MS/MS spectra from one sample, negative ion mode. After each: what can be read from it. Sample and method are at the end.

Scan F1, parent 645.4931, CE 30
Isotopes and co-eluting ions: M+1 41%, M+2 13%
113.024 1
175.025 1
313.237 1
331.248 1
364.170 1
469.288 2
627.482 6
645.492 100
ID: Ion C36H69O9-, likely [M-H]- of C36H70O9; structure open. This scan alone may not settle the call. Estimated probability 0.72. RT = 309 s.
Chance of each structure for C36H70O9 [M-H]-: O=C(O)CCCCCCCC(O)C(O)CCCCCCCCOC(=O)CCCCCCCC(O)C(O)CCCCCCCCO: 0.17 | O=C(O)CCCCCCCC(OC(CCCCCCCC(=O)O)C(O)CCCCCCCCO)C(O)CCCCCCCCO (in silico): 0.03 | none of these: 0.80
Fragment ions: 113.024 C5H5O3- | 175.025 C6H7O6- | 313.237 C18H33O4- | 331.248 C18H35O5- | 627.482 C36H67O8- loss of H2O | 645.492 C36H69O9- (precursor)

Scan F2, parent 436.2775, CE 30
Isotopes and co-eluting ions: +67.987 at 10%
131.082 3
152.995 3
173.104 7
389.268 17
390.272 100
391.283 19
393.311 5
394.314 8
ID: The ion is C25H39O6-. The selected precursor is its M+1 isotope peak. RT = 310 s

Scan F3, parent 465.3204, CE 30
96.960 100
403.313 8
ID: Tentative composition C27H45O6-. This scan alone may not settle the call. RT = 310 s

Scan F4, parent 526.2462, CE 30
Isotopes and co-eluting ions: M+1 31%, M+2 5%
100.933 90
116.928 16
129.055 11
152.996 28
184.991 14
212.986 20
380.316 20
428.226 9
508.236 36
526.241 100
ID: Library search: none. Formula: undetermined. Losses from the precursor: H2O to 508.236. By mass alone: 129.055 C6H9O3-. RT = 311 s

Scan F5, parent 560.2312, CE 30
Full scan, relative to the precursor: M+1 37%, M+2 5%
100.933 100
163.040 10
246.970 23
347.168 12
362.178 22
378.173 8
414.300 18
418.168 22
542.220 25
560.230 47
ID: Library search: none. Formula: undetermined. Losses from the precursor: H2O to 542.220. RT = 311 s

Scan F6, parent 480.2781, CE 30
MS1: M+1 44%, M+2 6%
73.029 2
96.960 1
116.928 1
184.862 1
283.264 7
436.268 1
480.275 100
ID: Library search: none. Formula candidates: C26H42NO5S- (69% of fragment height). If right, neutral C26H43NO5S, [M-H]-. If C26H42NO5S-: assigned ions: 283.264 C18H35O2-, 96.960 HO4S-, 73.029 C3H5O2-. RT = 311 s

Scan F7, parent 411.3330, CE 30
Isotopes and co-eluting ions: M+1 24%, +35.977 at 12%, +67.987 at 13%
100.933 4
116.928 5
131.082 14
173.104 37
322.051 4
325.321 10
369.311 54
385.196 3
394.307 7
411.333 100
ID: Tentatively C16:0 N-Acyl Arginine, CCCCCCCCCCCCCCCC(=O)NC(CCCN=C(N)N)C(=O)O or a related isomer (C22H44N4O3, [M-H]-). Class: Carboxylic acids and derivatives. Estimated probability 0.67. RT = 311 s.
Chance of each structure for C22H44N4O3 [M-H]-: C16:0 N-Acyl Arginine, CCCCCCCCCCCCCCCC(=O)NC(CCCN=C(N)N)C(=O)O: 0.37 | none of these: 0.63
Fragment ions: 131.082 C5H11N2O2- | 173.104 C6H13N4O2- | 325.321 C20H41N2O- loss of C2H2N2O2 | 369.311 C21H41N2O3- loss of CH2N2 | 394.307 C22H40N3O3- loss of NH3 | 411.333 C22H43N4O3- (precursor)

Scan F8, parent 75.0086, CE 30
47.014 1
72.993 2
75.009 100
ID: The ion is C2H3O3-. This scan alone may not settle the call. RT = 312 s

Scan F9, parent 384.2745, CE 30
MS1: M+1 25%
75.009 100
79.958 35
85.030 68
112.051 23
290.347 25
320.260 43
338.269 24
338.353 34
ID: Tentative composition C21H38NO5-. Estimated probability 0.85. RT = 313 s.
Fragment ions: 75.009 C2H3O3- | 85.030 C4H5O2- | 338.269 C20H36NO3- loss of CH2O2

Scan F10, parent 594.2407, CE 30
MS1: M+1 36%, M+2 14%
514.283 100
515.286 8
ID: Ion C26H44NO10S2-, likely [M-H]- of C26H45NO10S2; structure open. Class: Steroids and steroid derivatives. Estimated probability 0.89. RT = 313 s.
Chance of each structure for C26H45NO10S2 [M-H]-: CC(CCC(=O)NCCS(=O)(=O)O)C1CCC2C3C(OS(=O)(=O)O)CC4CC(O)CCC4(C)C3CC(O)C12C: 0.12 | CC(CCC(=O)NCCS(=O)(=O)O)C1CCC2C3C(OS(=O)(=O)O)C(O)C4CC(O)CCC4(C)C3CCC12C: 0.10 | 3-Sulfocholyltaurine, CC(CCC(=O)NCCS(=O)(=O)O)C1CCC2C3C(O)CC4CC(OS(=O)(=O)O)CCC4(C)C3CC(O)C12C: 0.10 | none of these: 0.68
Fragment ions: 514.283 C26H44NO7S- loss of SO3

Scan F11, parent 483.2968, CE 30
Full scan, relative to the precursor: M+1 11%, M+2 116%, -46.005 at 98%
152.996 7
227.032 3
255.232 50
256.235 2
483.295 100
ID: Tentative composition C26H43O8-. This ion alone may not settle the call. Estimated probability 0.71. RT = 314 s.
Fragment ions: 255.232 C16H31O2- | 483.295 C26H43O8- (precursor)

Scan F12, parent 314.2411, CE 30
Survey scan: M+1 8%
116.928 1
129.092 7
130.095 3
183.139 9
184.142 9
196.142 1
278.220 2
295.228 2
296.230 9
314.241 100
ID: The ion is C18H33O4-. The selected precursor is its M+1 isotope peak. RT = 315 s

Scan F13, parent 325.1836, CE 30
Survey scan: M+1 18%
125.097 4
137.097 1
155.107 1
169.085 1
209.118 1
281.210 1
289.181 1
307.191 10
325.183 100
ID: Tentative composition C18H29O3S-. This scan alone may not settle the call. RT = 315 s

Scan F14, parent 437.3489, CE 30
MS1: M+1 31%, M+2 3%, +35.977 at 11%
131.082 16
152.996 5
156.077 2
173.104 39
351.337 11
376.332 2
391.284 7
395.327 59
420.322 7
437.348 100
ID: Likely the lipid FA 18:1 amide of arginine (C24H46N4O3, [M-H]-). Estimated probability 0.73. RT = 315 s.
Fragment ions: 131.082 C5H11N2O2- | 156.077 C6H10N3O2- | 173.104 C6H13N4O2- | 351.337 C22H43N2O- loss of C2H2N2O2 | 391.284 C22H37N3O3-• | 395.327 C23H43N2O3- loss of CH2N2 | 420.322 C24H42N3O3- loss of NH3 | 437.348 C24H45N4O3- (precursor)

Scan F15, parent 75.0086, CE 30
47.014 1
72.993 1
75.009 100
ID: The ion is C2H3O3-. This scan alone may not settle the call. RT = 317 s

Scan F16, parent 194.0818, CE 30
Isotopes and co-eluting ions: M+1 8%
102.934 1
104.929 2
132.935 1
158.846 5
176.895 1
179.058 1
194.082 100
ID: Reads as inorganic or metal-containing ion. Estimated probability 0.80. RT = 317 s

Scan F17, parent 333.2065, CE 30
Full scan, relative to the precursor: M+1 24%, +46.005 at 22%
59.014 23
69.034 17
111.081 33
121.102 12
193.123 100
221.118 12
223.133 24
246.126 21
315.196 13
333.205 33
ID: Likely the lipid FA 20:5;O2 (C20H30O4, [M-H]-). Estimated probability 0.77. RT = 318 s.
Fragment ions: 59.014 C2H3O2- | 69.034 C4H5O- | 111.081 C7H11O- | 121.102 C9H13- | 193.123 C12H17O2- | 221.118 C13H17O3- | 223.133 C13H19O3- | 246.126 C15H18O3-• | 315.196 C20H27O3- loss of H2O | 333.205 C20H29O4- (precursor)

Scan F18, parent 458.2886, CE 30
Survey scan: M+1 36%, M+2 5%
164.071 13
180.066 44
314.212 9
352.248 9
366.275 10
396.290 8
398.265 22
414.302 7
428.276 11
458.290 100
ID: The ion is C27H40NO5-. Class: Carboxylic acids and derivatives. This scan alone may not settle the call. Estimated probability 0.90. RT = 318 s.
Fragment ions: 164.071 C9H10NO2- | 180.066 C9H10NO3- | 314.212 C20H28NO2- | 352.248 C20H34NO4- | 396.290 C26H38NO2- loss of CH2O3 | 458.290 C27H40NO5- (precursor)

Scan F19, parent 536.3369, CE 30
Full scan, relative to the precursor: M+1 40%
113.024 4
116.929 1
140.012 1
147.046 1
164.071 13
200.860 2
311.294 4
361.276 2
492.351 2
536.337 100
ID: Tentative composition C33H46NO5-. Class: Steroids and steroid derivatives. Estimated probability 0.83. RT = 319 s.
Chance of each structure for C33H47NO5 [M-H]-: 7-oxophenylalaninolithocholic acid, CC(CCC(=O)NC(Cc1ccccc1)C(=O)O)C1CCC2C3C(=O)CC4CC(O)CCC4(C)C3CCC12C: 0.15 | CC(CCC(=O)NC(Cc1ccccc1)C(=O)O)C1CCC2C3CCC4CC(=O)CCC4(C)C3CC(O)C12C (in silico): 0.04 | CC(CCC(=O)NC(Cc1ccccc1)C(=O)O)C1CCC2C3CCC4CC(O)CCC4(C)C3CC(=O)C12C (in silico): 0.03 | none of these: 0.78
Fragment ions: 113.024 C5H5O3- | 147.046 C9H7O2- | 164.071 C9H10NO2- | 311.294 C20H39O2- | 361.276 C26H35N-• | 536.337 C33H46NO5- (precursor)

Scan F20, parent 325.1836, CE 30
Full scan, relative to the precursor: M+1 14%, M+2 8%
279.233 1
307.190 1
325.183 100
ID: Tentative composition C18H29O3S-. This scan alone may not settle the call. RT = 319 s

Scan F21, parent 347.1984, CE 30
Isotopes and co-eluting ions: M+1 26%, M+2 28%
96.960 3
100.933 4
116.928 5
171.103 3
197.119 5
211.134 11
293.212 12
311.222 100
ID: Ion C18H32ClO4-, likely [M+Cl]- of C18H32O4; structure open. Estimated probability 0.89. RT = 320 s.
Fragment ions: 211.134 C12H19O3- | 293.212 C18H29O3- loss of H3ClO | 311.222 C18H31O4- loss of HCl

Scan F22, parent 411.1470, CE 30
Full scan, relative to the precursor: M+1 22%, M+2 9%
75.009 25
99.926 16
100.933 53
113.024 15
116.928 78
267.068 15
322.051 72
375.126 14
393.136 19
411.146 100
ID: Reads as iron adduct ion (FeC16H34NO5Cl-). Estimated probability 0.64. RT = 321 s

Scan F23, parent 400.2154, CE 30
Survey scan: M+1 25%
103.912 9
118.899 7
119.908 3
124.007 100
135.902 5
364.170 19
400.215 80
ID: Tentative composition C20H34NO5S-. Class: Fatty Acyls. Estimated probability 0.78. RT = 322 s.
Fragment ions: 124.007 C2H6NO3S- | 364.170 C20H28O4S-• | 400.215 C20H34NO5S- (precursor)

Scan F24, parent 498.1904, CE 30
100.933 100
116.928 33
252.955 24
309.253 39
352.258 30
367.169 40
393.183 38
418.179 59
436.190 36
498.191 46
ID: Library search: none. Formula: undetermined. The spectrum may be mixed. RT = 323 s

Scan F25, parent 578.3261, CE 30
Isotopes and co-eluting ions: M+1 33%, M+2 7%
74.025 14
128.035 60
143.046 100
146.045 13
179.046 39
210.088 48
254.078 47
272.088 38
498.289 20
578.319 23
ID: [M-H]- of C30H49N3O6S; probably CC(C)=CCCC(C)=CCCC(C)=CCCC(C)=CCSCC(NC(=O)CCC(N)C(=O)O)C(=O)NCC(=O)O or a near isomer. Estimated probability 0.73. RT = 324 s.
Chance of each structure for C30H49N3O6S [M-H]-: CC(C)=CCCC(C)=CCCC(C)=CCCC(C)=CCSCC(NC(=O)CCC(N)C(=O)O)C(=O)NCC(=O)O: 0.73 | none of these: 0.27
Fragment ions: 74.025 C2H4NO2- | 128.035 C5H6NO3- | 143.046 C5H7N2O3- | 146.045 C5H8NO4- | 179.046 C8H7N2O3- | 210.088 C9H12N3O3- | 254.078 C10H12N3O5- | 272.088 C10H14N3O6- | 498.289 C26H44NO6S- loss of C4H4N2 | 578.319 C30H48N3O6S- (precursor)

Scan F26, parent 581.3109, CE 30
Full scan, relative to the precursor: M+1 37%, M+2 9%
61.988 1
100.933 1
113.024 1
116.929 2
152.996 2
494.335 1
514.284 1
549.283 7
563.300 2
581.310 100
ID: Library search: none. Formula: undetermined. Losses from the precursor: H2O to 563.300. By mass alone: 113.024 C5H5O3-. RT = 325 s

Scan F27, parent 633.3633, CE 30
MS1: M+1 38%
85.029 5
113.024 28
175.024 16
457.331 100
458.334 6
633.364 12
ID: Ion C35H53O10-, likely [M-H]- of C35H54O10; structure open. This scan alone may not settle the call. Estimated probability 0.83. RT = 327 s.
Fragment ions: 85.029 C4H5O2- | 113.024 C5H5O3- | 175.024 C6H7O6- | 457.331 C29H45O4- | 633.364 C35H53O10- (precursor)

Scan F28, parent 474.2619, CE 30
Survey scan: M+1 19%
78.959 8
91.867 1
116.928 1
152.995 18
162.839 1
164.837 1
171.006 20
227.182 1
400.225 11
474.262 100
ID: Tentative composition C23H41NO7P-. Class: Glycerophospholipids. Estimated probability 0.78. RT = 327 s.
Fragment ions: 78.959 O3P- | 152.995 C3H6O5P- | 171.006 C3H8O6P- | 400.225 C20H35NO5P- loss of C3H6O2 | 474.262 C23H41NO7P- (precursor)

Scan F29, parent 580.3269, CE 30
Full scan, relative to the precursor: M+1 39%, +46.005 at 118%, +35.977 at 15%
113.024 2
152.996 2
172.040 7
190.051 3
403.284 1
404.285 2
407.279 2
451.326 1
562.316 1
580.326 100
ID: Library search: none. Formula: undetermined. Losses from the precursor: H2O to 562.316. By mass alone: 113.024 C5H5O3-. Commonly read as 113.024 (hexuronic acid or hexose fragment), though other structures fit. RT = 328 s

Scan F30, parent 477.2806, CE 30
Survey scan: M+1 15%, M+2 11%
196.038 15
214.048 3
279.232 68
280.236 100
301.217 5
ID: The ion is C23H43NO7P-. The selected precursor is its M+1 isotope peak. RT = 329 s

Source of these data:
Species: Mus musculus
Mass spectrometer: Thermo Orbitrap Exploris 120
Preparation in this study: Ileal contents extracted with 80% methanol-water by vortex and ultrasonication at low temperature; ACQUITY UPLC HSS T3 column; Thermo Orbitrap Exploris 120, DDA, positive and negative HESI modes; QC injected periodically.
Material: ileal contents
Dose: 24 mg/kg
Time: 8 weeks
Strain: C57BL/6J
Treatment: sodium fluoride (gavage)
Extract: 80% methanol-water
Data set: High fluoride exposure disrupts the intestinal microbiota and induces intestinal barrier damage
